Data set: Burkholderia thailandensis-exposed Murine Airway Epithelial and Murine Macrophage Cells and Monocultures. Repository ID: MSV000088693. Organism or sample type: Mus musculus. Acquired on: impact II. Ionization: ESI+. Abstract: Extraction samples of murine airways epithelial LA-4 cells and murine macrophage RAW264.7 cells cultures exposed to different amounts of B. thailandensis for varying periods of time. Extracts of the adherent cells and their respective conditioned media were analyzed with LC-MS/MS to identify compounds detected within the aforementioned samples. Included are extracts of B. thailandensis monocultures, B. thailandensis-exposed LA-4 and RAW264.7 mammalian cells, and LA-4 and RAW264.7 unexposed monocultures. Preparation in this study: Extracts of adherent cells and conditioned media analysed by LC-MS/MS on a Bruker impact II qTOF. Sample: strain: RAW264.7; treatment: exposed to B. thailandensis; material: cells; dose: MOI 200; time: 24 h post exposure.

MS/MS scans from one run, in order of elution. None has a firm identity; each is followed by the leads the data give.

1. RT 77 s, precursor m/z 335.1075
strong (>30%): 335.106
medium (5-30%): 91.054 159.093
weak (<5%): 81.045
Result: [M+H]+ of C16H18N2O4S; a weak lead is Penicillin G, CC1(C)SC2C(NC(=O)Cc3ccccc3)C(=O)N2C1C(=O)O or something close to it.
Peaks: 81.045 = C4H5N2+; 91.054 = C7H7+; 159.093 = C10H11N2+; 335.106 = C16H19N2O4S+ (precursor)
Candidates for C16H18N2O4S [M+H]+, with the chance of each: 0.52 Penicillin G, CC1(C)SC2C(NC(=O)Cc3ccccc3)C(=O)N2C1C(=O)O; 0.32 benzylpenillic acid, CC1(C)SC2C(C(=O)O)N=C(Cc3ccccc3)N2C1C(=O)O; 0.16 something else

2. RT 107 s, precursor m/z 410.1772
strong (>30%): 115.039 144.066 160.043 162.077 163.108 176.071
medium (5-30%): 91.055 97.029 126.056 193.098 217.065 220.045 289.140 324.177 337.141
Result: Probably not a sample metabolite as such: magnesium adduct ion, MgC17H31O8Na+.

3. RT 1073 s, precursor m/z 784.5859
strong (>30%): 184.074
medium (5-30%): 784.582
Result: Ion C44H83NO8P+, likely [M+H]+ of C44H82NO8P; structure open. Class: Glycerophospholipids.

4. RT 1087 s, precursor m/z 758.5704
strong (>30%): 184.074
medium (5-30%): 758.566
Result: Probably PC 34:2, C42H80NO8P, as [M+H]+.

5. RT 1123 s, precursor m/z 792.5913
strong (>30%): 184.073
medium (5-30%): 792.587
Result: Best ion formula, uncertain: C46H83NO7P+.

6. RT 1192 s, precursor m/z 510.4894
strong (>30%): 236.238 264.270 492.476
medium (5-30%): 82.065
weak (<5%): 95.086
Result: Ion C32H64NO3+, likely [M+H]+ of C32H63NO3; structure open.
Peaks: 82.065 = C5H8N+; 95.086 = C7H11+; 236.238 = C16H30N+; 264.270 = C18H34N+; 492.476 = C32H62NO2+ (loss of H2O)

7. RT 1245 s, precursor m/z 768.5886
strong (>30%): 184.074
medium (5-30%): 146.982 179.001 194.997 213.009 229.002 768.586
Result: Composition C44H83NO7P+; not identified further. This scan alone may not settle the call.
